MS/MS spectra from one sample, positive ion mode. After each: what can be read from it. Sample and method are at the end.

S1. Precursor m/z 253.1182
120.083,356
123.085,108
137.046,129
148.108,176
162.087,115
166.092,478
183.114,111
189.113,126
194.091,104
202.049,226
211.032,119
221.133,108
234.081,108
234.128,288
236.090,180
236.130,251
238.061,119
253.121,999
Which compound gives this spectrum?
Composition C12H17N2O4+; not identified further. A better scan would help confirm this. Retention time: 99 s.

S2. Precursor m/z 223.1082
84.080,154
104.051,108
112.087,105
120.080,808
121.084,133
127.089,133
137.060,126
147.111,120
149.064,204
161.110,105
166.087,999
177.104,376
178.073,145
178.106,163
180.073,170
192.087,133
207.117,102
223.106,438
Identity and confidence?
Tentatively Glycyl-phenylalanine, NCC(=O)NC(Cc1ccccc1)C(=O)O or a related isomer (C11H14N2O3, [M+H]+). Class: Carboxylic acids and derivatives. (p = 0.57). Retention time: 104 s.
Ranked candidates for C11H14N2O3 [M+H]+: Glycyl-phenylalanine, NCC(=O)NC(Cc1ccccc1)C(=O)O (0.57) | none of these (0.43)
Peak assignments: 223.106 C11H15N2O3+ (precursor) | 166.087 C9H12NO2+ (loss of C2H3NO) | 137.060 C8H9O2+ (loss of C3H6N2O) | 120.080 C8H10N+ | 84.080 C5H10N+

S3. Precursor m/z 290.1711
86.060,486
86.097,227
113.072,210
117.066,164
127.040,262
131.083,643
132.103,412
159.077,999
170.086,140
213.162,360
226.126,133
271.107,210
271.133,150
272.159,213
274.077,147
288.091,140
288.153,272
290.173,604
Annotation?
Ion formula probably C12H24N3O5+. (p = 0.69). Retention time: 102 s.
Ranked candidates for C12H23N3O5 [M+H]+: Thr-Gly-Leu, CC(C)CC(NC(=O)CNC(=O)C(N)C(C)O)C(=O)O (0.10) | Thr-Gly-Ile, CCC(C)C(NC(=O)CNC(=O)C(N)C(C)O)C(=O)O (0.07) | Ser-Ala-Ile, CCC(C)C(NC(=O)C(C)NC(=O)C(N)CO)C(=O)O (0.06) | Ala-Ser-Ile, CCC(C)C(NC(=O)C(CO)NC(=O)C(C)N)C(=O)O (0.05) | none of these (0.72)
Peak assignments: 290.173 C12H24N3O5+ (precursor) | 272.159 C12H22N3O4+ (loss of H2O) | 159.077 C6H11N2O3+ | 132.103 C6H14NO2+ | 131.083 C5H11N2O2+ | 127.040 C6H7O3+ | 117.066 C4H9N2O2+ | 113.072 C5H9N2O+ | 86.097 C5H12N+ | 86.060 C4H8NO+

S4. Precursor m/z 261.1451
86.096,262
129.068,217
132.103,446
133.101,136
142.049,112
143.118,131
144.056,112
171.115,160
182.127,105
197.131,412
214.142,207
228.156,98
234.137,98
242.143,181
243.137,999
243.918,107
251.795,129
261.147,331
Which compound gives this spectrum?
C11H21N2O5+; most likely C11H20N2O5 as [M+H]+. No structure assigned. (p = 0.80). Retention time: 96 s.
Ranked candidates for C11H20N2O5 [M+H]+: gamma-Glutamylleucine, CC(C)CC(NC(=O)CCC(N)C(=O)O)C(=O)O (0.21) | none of these (0.79)
Peak assignments: 261.147 C11H21N2O5+ (precursor) | 243.137 C11H19N2O4+ (loss of H2O) | 143.118 C7H15N2O+ | 142.049 C6H8NO3+ | 133.101 C10H13+ | 132.103 C6H14NO2+ | 86.096 C5H12N+

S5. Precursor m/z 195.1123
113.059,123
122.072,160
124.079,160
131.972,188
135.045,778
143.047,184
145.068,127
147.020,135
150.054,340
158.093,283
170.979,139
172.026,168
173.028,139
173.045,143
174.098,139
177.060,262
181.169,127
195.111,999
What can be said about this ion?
Ion formula probably C8H16N2NaO2+. Another ion of the same compound would help confirm this. Retention time: 94 s.

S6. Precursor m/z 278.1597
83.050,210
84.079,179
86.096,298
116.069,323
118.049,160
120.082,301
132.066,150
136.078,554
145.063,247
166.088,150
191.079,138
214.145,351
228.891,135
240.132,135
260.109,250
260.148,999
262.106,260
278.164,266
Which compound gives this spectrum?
Composition C12H24NO6+; not identified further. A better scan would help confirm this. Retention time: 102 s.

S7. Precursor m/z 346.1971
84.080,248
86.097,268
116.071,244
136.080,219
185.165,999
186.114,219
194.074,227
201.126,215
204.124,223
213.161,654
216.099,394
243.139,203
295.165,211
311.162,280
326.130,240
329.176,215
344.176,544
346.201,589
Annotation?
Ion formula probably C15H28N3O6+. A better scan would help confirm this. (p = 0.78). Retention time: 101 s.
Peak assignments: 346.201 C15H28N3O6+ (precursor) | 311.162 C15H23N2O5+ (loss of H2O + NH3) | 216.099 C8H14N3O4+ | 213.161 C11H21N2O2+ | 204.124 C9H18NO4+ | 186.114 C9H16NO3+ | 185.165 C10H21N2O+ | 116.071 C5H10NO2+ | 86.097 C5H12N+ | 84.080 C5H10N+

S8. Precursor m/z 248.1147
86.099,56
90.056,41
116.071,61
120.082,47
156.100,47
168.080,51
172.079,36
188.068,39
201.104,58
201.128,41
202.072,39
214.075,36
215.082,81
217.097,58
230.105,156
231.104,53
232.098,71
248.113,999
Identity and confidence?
Neutral losses: H2O to 230.105, C2H6O to 202.072. Small ions: 120.082 C8H10N+, 116.071 C5H10NO2+, 90.056 C3H8NO2+. Possible markers: 120.082 (phenylalanine immonium). Formula: undetermined. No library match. Retention time: 109 s.

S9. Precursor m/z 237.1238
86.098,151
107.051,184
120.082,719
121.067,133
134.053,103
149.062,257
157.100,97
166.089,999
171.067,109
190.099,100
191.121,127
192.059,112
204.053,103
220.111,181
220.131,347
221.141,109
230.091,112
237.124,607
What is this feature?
C12H17N2O3+; most likely C12H16N2O3 as [M+H]+. No structure assigned. Some main peaks are unassigned, so the spectrum may be mixed. Retention time: 109 s.

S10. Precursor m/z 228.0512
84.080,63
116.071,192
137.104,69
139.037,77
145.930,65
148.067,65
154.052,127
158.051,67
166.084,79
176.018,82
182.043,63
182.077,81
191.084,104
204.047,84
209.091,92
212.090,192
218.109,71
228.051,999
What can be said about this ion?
Composition C9H10NO6+; not identified further. A better scan would help confirm this. Retention time: 98 s.

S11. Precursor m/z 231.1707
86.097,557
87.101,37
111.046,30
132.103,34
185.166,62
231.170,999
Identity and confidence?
C11H23N2O3+; most likely C11H22N2O3 as [M+H]+. No structure assigned. Class: Carboxylic acids and derivatives. A better scan would help confirm this. (p = 0.92). Retention time: 103 s.
Ranked candidates for C11H22N2O3 [M+H]+: CCCCNCC(=O)NC(C(=O)O)C(C)C (0.30) | H-Ile-Val-OH, CCC(C)C(N)C(=O)NC(C(=O)O)C(C)C (0.03) | Valylleucine, CC(C)CC(NC(=O)C(N)C(C)C)C(=O)O (0.03) | none of these (0.64)
Peak assignments: 231.170 C11H23N2O3+ (precursor) | 185.166 C10H21N2O+ (loss of CH2O2) | 132.103 C6H14NO2+ (loss of C5H9NO) | 86.097 C5H12N+

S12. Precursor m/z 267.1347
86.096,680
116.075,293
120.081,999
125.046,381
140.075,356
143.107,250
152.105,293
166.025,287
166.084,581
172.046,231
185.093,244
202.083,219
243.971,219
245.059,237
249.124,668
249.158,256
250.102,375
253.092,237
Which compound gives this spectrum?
Neutral losses: H2O to 249.124. Formula candidates: C13H19N2O4+ (score 0.68, explains 41%). Top candidate: [M+H]+ of C13H18N2O4. If C13H19N2O4+: peaks explained: 249.124 C13H17N2O3+, 185.093 C8H13N2O3+, 143.107 C8H15O2+, 120.081 C8H10N+, 86.096 C5H12N+. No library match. Retention time: 107 s.

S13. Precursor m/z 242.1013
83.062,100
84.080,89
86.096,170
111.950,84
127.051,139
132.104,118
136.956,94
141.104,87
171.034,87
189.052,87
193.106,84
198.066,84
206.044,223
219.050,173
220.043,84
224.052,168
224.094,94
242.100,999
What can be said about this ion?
Ion formula probably C11H16NO5+. A better scan would help confirm this. Retention time: 97 s.

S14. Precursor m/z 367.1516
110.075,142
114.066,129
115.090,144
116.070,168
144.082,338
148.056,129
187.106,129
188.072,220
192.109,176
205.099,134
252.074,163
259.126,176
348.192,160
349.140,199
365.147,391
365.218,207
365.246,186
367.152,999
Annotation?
Ion formula probably C17H23N2O7+. A better scan would help confirm this. Retention time: 109 s.

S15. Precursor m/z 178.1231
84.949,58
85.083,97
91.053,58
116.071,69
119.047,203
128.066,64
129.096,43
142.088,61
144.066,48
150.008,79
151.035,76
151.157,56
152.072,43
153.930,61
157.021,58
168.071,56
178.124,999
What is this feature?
Composition C11H16NO+; not identified further. A better scan would help confirm this. Retention time: 100 s.

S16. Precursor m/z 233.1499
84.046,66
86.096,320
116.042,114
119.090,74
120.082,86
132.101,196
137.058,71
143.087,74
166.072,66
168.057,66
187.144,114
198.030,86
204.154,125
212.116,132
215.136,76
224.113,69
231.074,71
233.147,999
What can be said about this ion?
Neutral losses: CH2O2 to 187.144. Formula candidates: C10H21N2O4+ (score 0.67, explains 45%). Top candidate: [M+H]+ of C10H20N2O4. If C10H21N2O4+: fragments: 187.144 C9H19N2O2+, 132.101 C6H14NO2+, 120.082 C8H10N+, 86.096 C5H12N+, 84.046 C4H6NO+. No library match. Retention time: 98 s.

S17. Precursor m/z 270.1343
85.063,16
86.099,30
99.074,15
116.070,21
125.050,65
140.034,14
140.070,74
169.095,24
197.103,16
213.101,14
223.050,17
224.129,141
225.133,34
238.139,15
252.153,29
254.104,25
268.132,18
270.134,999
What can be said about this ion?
Ion formula probably C13H20NO5+. A better scan would help confirm this. Retention time: 109 s.

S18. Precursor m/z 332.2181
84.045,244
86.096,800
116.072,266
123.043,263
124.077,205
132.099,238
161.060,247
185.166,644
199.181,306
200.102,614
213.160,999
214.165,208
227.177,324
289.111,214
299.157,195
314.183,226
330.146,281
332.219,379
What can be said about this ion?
C15H30N3O5+; most likely C15H29N3O5 as [M+H]+. No structure assigned. A better scan would help confirm this. (p = 0.91). Retention time: 108 s.
Ranked candidates for C15H29N3O5 [M+H]+: Ile-Val-Thr, CCC(C)C(N)C(=O)NC(C(=O)NC(C(=O)O)C(C)O)C(C)C (0.24) | Leu-Val-Thr, CC(C)CC(N)C(=O)NC(C(=O)NC(C(=O)O)C(C)O)C(C)C (0.19) | none of these (0.57)
Peak assignments: 332.219 C15H30N3O5+ (precursor) | 227.177 C12H23N2O2+ | 213.160 C11H21N2O2+ | 200.102 C8H14N3O3+ | 199.181 C11H23N2O+ | 185.166 C10H21N2O+ | 161.060 C10H9O2+ | 124.077 C7H10NO+ | 116.072 C5H10NO2+ | 86.096 C5H12N+ | 84.045 C4H6NO+

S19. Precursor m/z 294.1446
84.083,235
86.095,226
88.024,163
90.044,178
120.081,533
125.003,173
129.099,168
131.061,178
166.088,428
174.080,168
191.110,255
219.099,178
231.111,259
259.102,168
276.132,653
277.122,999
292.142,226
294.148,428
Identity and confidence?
Ion formula probably C14H20N3O4+. Retention time: 107 s.

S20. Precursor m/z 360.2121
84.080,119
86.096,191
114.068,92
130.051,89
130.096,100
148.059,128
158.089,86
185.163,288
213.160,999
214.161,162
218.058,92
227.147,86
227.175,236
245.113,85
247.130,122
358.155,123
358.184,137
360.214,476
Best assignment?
C16H30N3O6+; most likely C16H29N3O6 as [M+H]+. No structure assigned. A better scan would help confirm this. (p = 0.73). Retention time: 103 s.
Ranked candidates for C16H29N3O6 [M+H]+: Leu-Val-Glu, CC(C)CC(N)C(=O)NC(C(=O)NC(CCC(=O)O)C(=O)O)C(C)C (0.12) | Ile-Val-Glu, CCC(C)C(N)C(=O)NC(C(=O)NC(CCC(=O)O)C(=O)O)C(C)C (0.06) | Val-Leu-Glu, CC(C)CC(NC(=O)C(N)C(C)C)C(=O)NC(CCC(=O)O)C(=O)O (0.04) | Val-Ile-Glu, CCC(C)C(NC(=O)C(N)C(C)C)C(=O)NC(CCC(=O)O)C(=O)O (0.03) | none of these (0.75)
Peak assignments: 360.214 C16H30N3O6+ (precursor) | 247.130 C10H19N2O5+ | 245.113 C10H17N2O5+ | 227.175 C12H23N2O2+ | 213.160 C11H21N2O2+ | 130.051 C5H8NO3+ | 86.096 C5H12N+ | 84.080 C5H10N+

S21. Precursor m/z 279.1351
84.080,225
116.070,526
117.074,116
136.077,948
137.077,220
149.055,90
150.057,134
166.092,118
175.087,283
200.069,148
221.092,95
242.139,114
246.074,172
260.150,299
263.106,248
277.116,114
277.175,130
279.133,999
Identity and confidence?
Likely tyrosyl-proline, NC(Cc1ccc(O)cc1)C(=O)N1CCCC1C(=O)O or a close isomer (C14H18N2O4, [M+H]+). Class: Carboxylic acids and derivatives. A better scan would help confirm this. (p = 0.71). Retention time: 104 s.
Ranked candidates for C14H18N2O4 [M+H]+: tyrosyl-proline, NC(Cc1ccc(O)cc1)C(=O)N1CCCC1C(=O)O (0.71) | none of these (0.29)
Peak assignments: 279.133 C14H19N2O4+ (precursor) | 221.092 C11H13N2O3+ (loss of C3H6O) | 200.069 C12H10NO2+ (loss of C2H9NO2) | 175.087 C10H11N2O+ | 149.055 C4H9N2O4+ | 136.077 C8H10NO+ | 116.070 C5H10NO2+ | 84.080 C5H10N+

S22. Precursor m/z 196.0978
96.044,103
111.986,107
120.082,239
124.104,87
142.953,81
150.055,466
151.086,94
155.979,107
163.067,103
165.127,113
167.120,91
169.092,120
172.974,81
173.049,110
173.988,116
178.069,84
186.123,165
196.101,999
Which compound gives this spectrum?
Neutral losses: C2H6O to 150.055. Formula: undetermined. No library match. Retention time: 100 s.

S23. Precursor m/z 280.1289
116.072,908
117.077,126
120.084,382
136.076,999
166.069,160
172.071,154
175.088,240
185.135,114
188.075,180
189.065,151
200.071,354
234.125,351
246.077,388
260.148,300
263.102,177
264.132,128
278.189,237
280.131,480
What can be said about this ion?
C13H18N3O4+; most likely C13H17N3O4 as [M+H]+. No structure assigned. (p = 0.77). Retention time: 103 s.
Peak assignments: 280.131 C13H18N3O4+ (precursor) | 263.102 C13H15N2O4+ (loss of NH3) | 234.125 C12H16N3O2+ (loss of CH2O2) | 200.071 C12H10NO2+ (loss of CH8N2O2) | 189.065 C10H9N2O2+ (loss of C3H9NO2) | 175.088 C10H11N2O+ | 172.071 C6H10N3O3+ | 136.076 C8H10NO+ | 116.072 C5H10NO2+

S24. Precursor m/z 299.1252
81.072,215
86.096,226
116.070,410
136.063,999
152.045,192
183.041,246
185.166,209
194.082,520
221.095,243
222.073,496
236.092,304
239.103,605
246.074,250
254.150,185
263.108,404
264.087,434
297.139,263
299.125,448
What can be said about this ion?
Ion formula probably C13H19N2O6+. A better scan would help confirm this. (p = 0.79). Retention time: 108 s.
Peak assignments: 299.125 C13H19N2O6+ (precursor) | 264.087 C13H14NO5+ (loss of H2O + NH3) | 239.103 C11H15N2O4+ (loss of C2H4O2) | 236.092 C12H14NO4+ (loss of CH5NO2) | 194.082 C10H12NO3+ | 183.041 C7H7N2O4+ | 116.070 C5H10NO2+ | 86.096 C5H12N+

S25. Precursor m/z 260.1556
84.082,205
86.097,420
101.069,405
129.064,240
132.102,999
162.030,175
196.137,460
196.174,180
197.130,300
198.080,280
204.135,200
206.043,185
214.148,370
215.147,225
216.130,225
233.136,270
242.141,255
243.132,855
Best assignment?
Small ions: 84.082 C5H10N+. Possible markers: 84.082 (lysine or pipecolate immonium). Formula: undetermined. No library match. Retention time: 99 s.

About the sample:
Sample origin: Mus musculus
MS platform: maXis
Preparation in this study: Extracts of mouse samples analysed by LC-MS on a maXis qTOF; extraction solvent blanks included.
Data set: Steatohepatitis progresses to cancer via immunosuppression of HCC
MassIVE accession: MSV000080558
